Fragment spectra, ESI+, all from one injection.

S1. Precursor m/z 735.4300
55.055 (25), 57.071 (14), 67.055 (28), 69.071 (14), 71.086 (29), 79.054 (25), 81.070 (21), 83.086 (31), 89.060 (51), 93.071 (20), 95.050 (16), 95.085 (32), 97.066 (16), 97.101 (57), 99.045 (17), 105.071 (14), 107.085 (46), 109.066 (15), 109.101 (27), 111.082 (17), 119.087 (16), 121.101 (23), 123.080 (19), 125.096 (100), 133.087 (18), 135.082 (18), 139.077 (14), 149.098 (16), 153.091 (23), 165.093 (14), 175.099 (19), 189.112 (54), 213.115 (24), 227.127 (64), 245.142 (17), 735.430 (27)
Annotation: Low-mass fragments fit 121.101 C9H13+, 109.101 C8H13+, 107.085 C8H11+, 99.045 C5H7O2+, 97.101 C7H13+, 97.066 C6H9O+, 95.085 C7H11+, 95.050 C6H7O+, 93.071 C7H9+, 89.060 C4H9O2+, 83.086 C6H11+, 81.070 C6H9+, 79.054 C6H7+, 71.086 C5H11+, 69.071 C5H9+, 67.055 C5H7+, 57.071 C4H9+, 55.055 C4H7+. Possible markers: 89.060 (polyethylene glycol unit). Formula: undetermined. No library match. RT 309 s.

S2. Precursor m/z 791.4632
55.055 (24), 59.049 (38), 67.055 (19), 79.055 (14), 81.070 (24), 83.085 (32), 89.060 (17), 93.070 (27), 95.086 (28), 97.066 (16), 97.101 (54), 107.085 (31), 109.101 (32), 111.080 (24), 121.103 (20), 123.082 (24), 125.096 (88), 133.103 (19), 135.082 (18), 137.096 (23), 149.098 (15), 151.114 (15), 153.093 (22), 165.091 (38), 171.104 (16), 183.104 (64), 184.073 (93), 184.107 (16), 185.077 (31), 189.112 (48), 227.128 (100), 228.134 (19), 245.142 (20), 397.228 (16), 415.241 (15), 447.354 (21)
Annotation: Low-mass fragments fit 109.101 C8H13+, 107.085 C8H11+, 97.101 C7H13+, 97.066 C6H9O+, 95.086 C7H11+, 93.070 C7H9+, 89.060 C4H9O2+, 83.085 C6H11+, 81.070 C6H9+, 79.055 C6H7+, 67.055 C5H7+, 59.049 C3H7O+, 55.055 C4H7+. Possible markers: 89.060 (polyethylene glycol unit). Formula: undetermined. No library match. RT 310 s.

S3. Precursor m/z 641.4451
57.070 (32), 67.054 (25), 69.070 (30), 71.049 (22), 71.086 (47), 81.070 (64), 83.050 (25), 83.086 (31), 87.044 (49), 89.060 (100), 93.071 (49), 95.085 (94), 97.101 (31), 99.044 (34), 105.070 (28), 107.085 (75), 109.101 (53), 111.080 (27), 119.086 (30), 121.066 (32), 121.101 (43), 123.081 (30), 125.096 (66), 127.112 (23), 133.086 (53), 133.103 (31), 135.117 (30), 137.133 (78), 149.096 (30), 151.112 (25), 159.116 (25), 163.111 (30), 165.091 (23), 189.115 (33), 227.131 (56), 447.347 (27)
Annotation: Low-mass fragments fit 159.116 C12H15+, 137.133 C10H17+, 135.117 C10H15+, 121.101 C9H13+, 119.086 C9H11+, 109.101 C8H13+, 107.085 C8H11+, 105.070 C8H9+, 97.101 C7H13+, 95.085 C7H11+, 93.071 C7H9+, 89.060 C4H9O2+, 87.044 C4H7O2+, 83.086 C6H11+, 83.050 C5H7O+, 81.070 C6H9+, 71.086 C5H11+, 69.070 C5H9+, 67.054 C5H7+, 57.070 C4H9+. Possible markers: 89.060 (polyethylene glycol unit). Formula: undetermined. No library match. RT 311 s.

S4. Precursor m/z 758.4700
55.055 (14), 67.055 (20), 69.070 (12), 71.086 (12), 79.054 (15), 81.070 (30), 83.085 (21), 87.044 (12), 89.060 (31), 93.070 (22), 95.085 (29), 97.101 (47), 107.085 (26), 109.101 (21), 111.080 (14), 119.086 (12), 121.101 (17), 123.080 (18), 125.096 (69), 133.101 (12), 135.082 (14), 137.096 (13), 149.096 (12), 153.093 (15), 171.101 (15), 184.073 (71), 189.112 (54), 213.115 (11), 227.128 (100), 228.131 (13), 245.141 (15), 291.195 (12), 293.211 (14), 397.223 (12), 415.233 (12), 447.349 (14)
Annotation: Low-mass fragments fit 133.101 C10H13+, 121.101 C9H13+, 119.086 C9H11+, 109.101 C8H13+, 107.085 C8H11+, 97.101 C7H13+, 95.085 C7H11+, 93.070 C7H9+, 89.060 C4H9O2+, 87.044 C4H7O2+, 83.085 C6H11+, 81.070 C6H9+, 79.054 C6H7+, 71.086 C5H11+, 69.070 C5H9+, 67.055 C5H7+, 55.055 C4H7+. Possible markers: 89.060 (polyethylene glycol unit). Formula: undetermined. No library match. RT 312 s.

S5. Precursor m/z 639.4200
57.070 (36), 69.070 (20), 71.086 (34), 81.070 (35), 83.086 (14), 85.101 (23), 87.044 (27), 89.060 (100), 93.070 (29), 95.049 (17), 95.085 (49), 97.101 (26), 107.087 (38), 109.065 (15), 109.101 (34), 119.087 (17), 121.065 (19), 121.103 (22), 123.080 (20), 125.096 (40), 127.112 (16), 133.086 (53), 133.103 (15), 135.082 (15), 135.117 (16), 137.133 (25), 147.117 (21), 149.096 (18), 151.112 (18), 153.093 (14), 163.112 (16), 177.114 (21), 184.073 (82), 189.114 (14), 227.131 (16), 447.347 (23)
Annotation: Low-mass fragments fit 147.117 C11H15+, 137.133 C10H17+, 135.117 C10H15+, 109.101 C8H13+, 107.087 C8H11+, 97.101 C7H13+, 95.085 C7H11+, 93.070 C7H9+, 89.060 C4H9O2+, 87.044 C4H7O2+, 85.101 C6H13+, 83.086 C6H11+, 81.070 C6H9+, 71.086 C5H11+, 69.070 C5H9+, 57.070 C4H9+. Possible markers: 89.060 (polyethylene glycol unit). Formula: undetermined. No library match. RT 318 s.

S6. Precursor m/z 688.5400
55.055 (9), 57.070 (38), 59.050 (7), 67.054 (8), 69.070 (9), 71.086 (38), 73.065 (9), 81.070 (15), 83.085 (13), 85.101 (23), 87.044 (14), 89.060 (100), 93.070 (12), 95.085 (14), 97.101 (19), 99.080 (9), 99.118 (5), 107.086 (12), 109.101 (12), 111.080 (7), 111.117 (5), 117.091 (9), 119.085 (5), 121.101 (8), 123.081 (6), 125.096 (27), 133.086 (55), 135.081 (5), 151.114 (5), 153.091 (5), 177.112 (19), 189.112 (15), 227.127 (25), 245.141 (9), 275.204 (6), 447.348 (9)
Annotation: Low-mass fragments fit 121.101 C9H13+, 119.085 C9H11+, 109.101 C8H13+, 107.086 C8H11+, 99.118 C7H15+, 97.101 C7H13+, 95.085 C7H11+, 93.070 C7H9+, 89.060 C4H9O2+, 87.044 C4H7O2+, 85.101 C6H13+, 83.085 C6H11+, 81.070 C6H9+, 71.086 C5H11+, 69.070 C5H9+, 67.054 C5H7+, 59.050 C3H7O+, 57.070 C4H9+, 55.055 C4H7+. Possible markers: 89.060 (polyethylene glycol unit). Formula candidates: C38H74NO9+ (100% of fragment height). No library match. RT 319 s.

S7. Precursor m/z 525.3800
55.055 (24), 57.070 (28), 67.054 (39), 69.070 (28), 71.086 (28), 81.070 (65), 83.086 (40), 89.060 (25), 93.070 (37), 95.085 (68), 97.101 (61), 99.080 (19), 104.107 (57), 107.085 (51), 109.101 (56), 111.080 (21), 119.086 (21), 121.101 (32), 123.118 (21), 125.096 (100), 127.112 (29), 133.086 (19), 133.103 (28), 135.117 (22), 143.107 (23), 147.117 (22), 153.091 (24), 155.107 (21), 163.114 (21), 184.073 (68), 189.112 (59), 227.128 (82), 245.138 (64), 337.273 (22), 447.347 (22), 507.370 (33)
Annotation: Precursor loses H2O to 507.370. Low-mass fragments fit 147.117 C11H15+, 135.117 C10H15+, 121.101 C9H13+, 119.086 C9H11+, 109.101 C8H13+, 107.085 C8H11+, 104.107 C5H14NO+, 97.101 C7H13+, 95.085 C7H11+, 93.070 C7H9+, 89.060 C4H9O2+, 83.086 C6H11+, 81.070 C6H9+, 71.086 C5H11+, 69.070 C5H9+, 67.054 C5H7+, 57.070 C4H9+, 55.055 C4H7+. Possible markers: 104.107 (choline), 89.060 (polyethylene glycol unit). Formula: undetermined. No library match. RT 320 s.

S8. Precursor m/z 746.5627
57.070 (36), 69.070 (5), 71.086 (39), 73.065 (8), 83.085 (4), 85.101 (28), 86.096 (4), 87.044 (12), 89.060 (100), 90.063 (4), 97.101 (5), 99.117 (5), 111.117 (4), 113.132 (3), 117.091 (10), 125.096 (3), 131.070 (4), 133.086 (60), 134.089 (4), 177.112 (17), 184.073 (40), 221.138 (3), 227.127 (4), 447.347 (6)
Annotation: Low-mass fragments fit 89.060 C4H9O2+, 87.044 C4H7O2+, 85.101 C6H13+, 71.086 C5H11+, 69.070 C5H9+, 57.070 C4H9+. Possible markers: 89.060 (polyethylene glycol unit). Formula: undetermined. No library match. RT 323 s.

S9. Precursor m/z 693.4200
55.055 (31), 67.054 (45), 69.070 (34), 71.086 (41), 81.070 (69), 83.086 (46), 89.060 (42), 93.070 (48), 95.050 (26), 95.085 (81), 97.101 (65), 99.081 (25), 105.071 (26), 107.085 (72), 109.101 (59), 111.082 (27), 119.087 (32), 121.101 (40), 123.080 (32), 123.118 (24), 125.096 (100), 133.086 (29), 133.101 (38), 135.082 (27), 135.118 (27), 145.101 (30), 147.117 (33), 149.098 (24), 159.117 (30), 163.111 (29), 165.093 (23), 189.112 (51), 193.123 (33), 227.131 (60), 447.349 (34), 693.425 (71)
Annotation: Low-mass fragments fit 159.117 C12H15+, 147.117 C11H15+, 145.101 C11H13+, 133.101 C10H13+, 121.101 C9H13+, 109.101 C8H13+, 107.085 C8H11+, 105.071 C8H9+, 99.081 C6H11O+, 97.101 C7H13+, 95.085 C7H11+, 95.050 C6H7O+, 93.070 C7H9+, 89.060 C4H9O2+, 83.086 C6H11+, 81.070 C6H9+, 71.086 C5H11+, 69.070 C5H9+, 67.054 C5H7+, 55.055 C4H7+. Possible markers: 89.060 (polyethylene glycol unit). Formula: undetermined. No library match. RT 325 s.

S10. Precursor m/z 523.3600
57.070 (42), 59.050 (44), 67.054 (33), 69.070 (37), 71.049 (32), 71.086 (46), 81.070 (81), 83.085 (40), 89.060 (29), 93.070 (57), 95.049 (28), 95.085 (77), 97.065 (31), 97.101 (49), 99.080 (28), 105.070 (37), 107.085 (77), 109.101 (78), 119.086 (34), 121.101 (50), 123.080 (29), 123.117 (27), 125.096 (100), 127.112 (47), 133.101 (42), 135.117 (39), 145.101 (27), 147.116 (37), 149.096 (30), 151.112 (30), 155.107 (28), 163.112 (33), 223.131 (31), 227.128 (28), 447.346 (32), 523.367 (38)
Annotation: Tentative composition C30H51O7+. RT 326 s.
Peak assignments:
  57.070: C4H9+
  59.050: C3H7O+
  67.054: C5H7+
  69.070: C5H9+
  71.049: C4H7O+
  71.086: C5H11+
  81.070: C6H9+
  83.085: C6H11+
  93.070: C7H9+
  95.049: C6H7O+
  95.085: C7H11+
  97.065: C6H9O+
  97.101: C7H13+
  99.080: C6H11O+
  105.070: C8H9+
  107.085: C8H11+
  109.101: C8H13+
  119.086: C9H11+
  121.101: C9H13+
  123.117: C9H15+
  127.112: C8H15O+
  133.101: C10H13+
  135.117: C10H15+
  145.101: C11H13+
  147.116: C11H15+
  149.096: C10H13O+
  151.112: C10H15O+
  155.107: C9H15O2+
  163.112: C11H15O+
  227.128: C12H19O4+
  447.346: C28H47O4+
  523.367: C30H51O7+ precursor

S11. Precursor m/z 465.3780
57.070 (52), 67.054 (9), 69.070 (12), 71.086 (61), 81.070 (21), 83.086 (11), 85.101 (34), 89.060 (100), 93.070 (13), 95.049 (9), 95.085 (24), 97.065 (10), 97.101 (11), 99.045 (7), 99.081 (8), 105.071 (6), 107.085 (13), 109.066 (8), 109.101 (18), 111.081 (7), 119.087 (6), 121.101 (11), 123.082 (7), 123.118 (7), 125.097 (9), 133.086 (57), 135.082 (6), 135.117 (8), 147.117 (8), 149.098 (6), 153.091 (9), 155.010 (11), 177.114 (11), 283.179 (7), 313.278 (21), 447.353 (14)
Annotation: Tentative composition C25H53O7+. This ion alone may not settle the call. RT 327 s.
Peak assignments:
  57.070: C4H9+
  67.054: C5H7+
  69.070: C5H9+
  71.086: C5H11+
  81.070: C6H9+
  83.086: C6H11+
  85.101: C6H13+
  93.070: C7H9+
  95.049: C6H7O+
  95.085: C7H11+
  97.065: C6H9O+
  97.101: C7H13+
  99.045: C5H7O2+
  99.081: C6H11O+
  105.071: C8H9+
  107.085: C8H11+
  109.101: C8H13+
  111.081: C7H11O+
  121.101: C9H13+
  135.117: C10H15+
  147.117: C11H15+
  153.091: C9H13O2+

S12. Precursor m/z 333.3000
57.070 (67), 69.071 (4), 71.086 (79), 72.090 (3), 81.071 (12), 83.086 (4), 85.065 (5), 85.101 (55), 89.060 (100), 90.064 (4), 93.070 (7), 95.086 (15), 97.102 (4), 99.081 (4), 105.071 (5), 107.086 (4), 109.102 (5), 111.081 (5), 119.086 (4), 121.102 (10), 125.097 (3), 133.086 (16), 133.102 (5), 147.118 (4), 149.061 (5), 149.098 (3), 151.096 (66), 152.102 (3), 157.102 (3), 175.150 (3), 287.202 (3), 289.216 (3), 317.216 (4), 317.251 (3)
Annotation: Tentatively 2-[2-(2-tridecoxyethoxy)ethoxy]ethanol, CCCCCCCCCCCCCOCCOCCOCCO or a related isomer (C19H40O4, [M+H]+). Class: Organooxygen compounds. RT 328 s.
Ranked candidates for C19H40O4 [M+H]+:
  2-[2-(2-tridecoxyethoxy)ethoxy]ethanol, CCCCCCCCCCCCCOCCOCCOCCO, p=0.62
  2-[2-[2-(11-methyldodecoxy)ethoxy]ethoxy]ethanol, CC(C)CCCCCCCCCCOCCOCCOCCO, p=0.04
  none of these, p=0.34
Peak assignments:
  57.070: C4H9+
  69.071: C5H9+
  71.086: C5H11+
  81.071: C6H9+
  85.065: C5H9O+
  85.101: C6H13+
  93.070: C7H9+
  95.086: C7H11+
  97.102: C7H13+
  99.081: C6H11O+
  105.071: C8H9+
  107.086: C8H11+
  109.102: C8H13+
  111.081: C7H11O+
  121.102: C9H13+
  133.102: C10H13+
  151.096: C6H15O4+

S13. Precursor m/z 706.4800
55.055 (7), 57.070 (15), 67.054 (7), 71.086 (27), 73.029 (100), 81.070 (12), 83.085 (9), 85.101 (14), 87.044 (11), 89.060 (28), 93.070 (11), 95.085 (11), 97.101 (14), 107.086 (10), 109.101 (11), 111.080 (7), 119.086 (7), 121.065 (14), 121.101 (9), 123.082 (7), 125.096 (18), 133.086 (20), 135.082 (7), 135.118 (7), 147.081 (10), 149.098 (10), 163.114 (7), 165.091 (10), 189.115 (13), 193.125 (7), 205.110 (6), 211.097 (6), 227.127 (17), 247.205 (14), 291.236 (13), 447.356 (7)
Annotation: Low-mass fragments fit 121.101 C9H13+, 119.086 C9H11+, 109.101 C8H13+, 107.086 C8H11+, 97.101 C7H13+, 95.085 C7H11+, 93.070 C7H9+, 89.060 C4H9O2+, 87.044 C4H7O2+, 85.101 C6H13+, 83.085 C6H11+, 81.070 C6H9+, 73.029 C3H5O2+, 71.086 C5H11+, 67.054 C5H7+, 57.070 C4H9+, 55.055 C4H7+. Possible markers: 89.060 (polyethylene glycol unit). Formula: undetermined. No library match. RT 328 s.

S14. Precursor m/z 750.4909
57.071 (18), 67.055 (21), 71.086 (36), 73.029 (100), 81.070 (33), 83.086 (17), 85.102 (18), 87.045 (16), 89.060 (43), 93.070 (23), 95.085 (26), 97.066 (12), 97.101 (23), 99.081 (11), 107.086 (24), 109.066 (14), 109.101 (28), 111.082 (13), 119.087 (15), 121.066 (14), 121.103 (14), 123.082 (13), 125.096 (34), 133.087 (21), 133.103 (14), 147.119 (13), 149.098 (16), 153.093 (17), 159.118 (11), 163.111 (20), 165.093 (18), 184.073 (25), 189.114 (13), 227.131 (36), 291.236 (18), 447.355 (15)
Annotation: Low-mass fragments fit 111.082 C7H11O+, 109.101 C8H13+, 109.066 C7H9O+, 107.086 C8H11+, 99.081 C6H11O+, 97.101 C7H13+, 97.066 C6H9O+, 95.085 C7H11+, 93.070 C7H9+, 89.060 C4H9O2+, 87.045 C4H7O2+, 85.102 C6H13+, 83.086 C6H11+, 81.070 C6H9+, 73.029 C3H5O2+, 71.086 C5H11+, 67.055 C5H7+, 57.071 C4H9+. Possible markers: 89.060 (polyethylene glycol unit). Formula: undetermined. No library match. RT 329 s.

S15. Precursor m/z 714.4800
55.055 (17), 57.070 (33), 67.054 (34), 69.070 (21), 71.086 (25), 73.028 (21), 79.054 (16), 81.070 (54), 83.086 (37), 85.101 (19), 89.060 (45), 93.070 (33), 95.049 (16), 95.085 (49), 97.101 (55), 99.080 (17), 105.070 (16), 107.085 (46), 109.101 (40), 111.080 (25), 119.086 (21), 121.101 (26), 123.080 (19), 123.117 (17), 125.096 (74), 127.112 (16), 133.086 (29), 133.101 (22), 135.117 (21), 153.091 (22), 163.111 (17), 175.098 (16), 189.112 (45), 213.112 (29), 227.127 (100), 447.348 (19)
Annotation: Tentative composition C38H68NO11+. RT 330 s.
Peak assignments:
  55.055: C4H7+
  57.070: C4H9+
  67.054: C5H7+
  69.070: C5H9+
  71.086: C5H11+
  73.028: C3H5O2+
  79.054: C6H7+
  81.070: C6H9+
  83.086: C6H11+
  85.101: C6H13+
  93.070: C7H9+
  95.049: C6H7O+
  95.085: C7H11+
  97.101: C7H13+
  99.080: C6H11O+
  105.070: C8H9+
  107.085: C8H11+
  109.101: C8H13+
  111.080: C7H11O+
  119.086: C9H11+
  121.101: C9H13+
  123.117: C9H15+
  127.112: C8H15O+
  133.101: C10H13+
  135.117: C10H15+
  153.091: C9H13O2+
  163.111: C11H15O+
  175.098: C11H13NO+•
  189.112: C9H17O4+
  213.112: C11H17O4+
  227.127: C12H19O4+
  447.348: C28H47O4+

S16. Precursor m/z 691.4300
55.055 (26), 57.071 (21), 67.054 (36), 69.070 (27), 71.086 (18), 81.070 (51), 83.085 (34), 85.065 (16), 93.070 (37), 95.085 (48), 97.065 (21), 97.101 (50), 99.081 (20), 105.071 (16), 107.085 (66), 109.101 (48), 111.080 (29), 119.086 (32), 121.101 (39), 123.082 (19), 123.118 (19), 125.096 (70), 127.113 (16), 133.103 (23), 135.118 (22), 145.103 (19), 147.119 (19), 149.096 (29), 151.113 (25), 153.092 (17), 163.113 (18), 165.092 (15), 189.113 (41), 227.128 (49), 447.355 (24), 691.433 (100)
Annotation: Low-mass fragments fit 165.092 C10H13O2+, 121.101 C9H13+, 119.086 C9H11+, 109.101 C8H13+, 107.085 C8H11+, 105.071 C8H9+, 99.081 C6H11O+, 97.101 C7H13+, 97.065 C6H9O+, 95.085 C7H11+, 93.070 C7H9+, 85.065 C5H9O+, 83.085 C6H11+, 81.070 C6H9+, 71.086 C5H11+, 69.070 C5H9+, 67.054 C5H7+, 57.071 C4H9+, 55.055 C4H7+. Formula: undetermined. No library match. RT 331 s.

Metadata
Organism or sample type: Homo sapiens
Mass spectrometer: Q Exactive
Study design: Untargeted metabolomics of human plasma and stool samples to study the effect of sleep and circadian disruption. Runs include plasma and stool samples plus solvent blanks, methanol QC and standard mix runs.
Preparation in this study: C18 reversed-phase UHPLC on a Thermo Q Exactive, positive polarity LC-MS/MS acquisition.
Method: C18 RP-UHPLC, positive mode, Q Exactive
Material: feces
Study: ONR HumanStudy
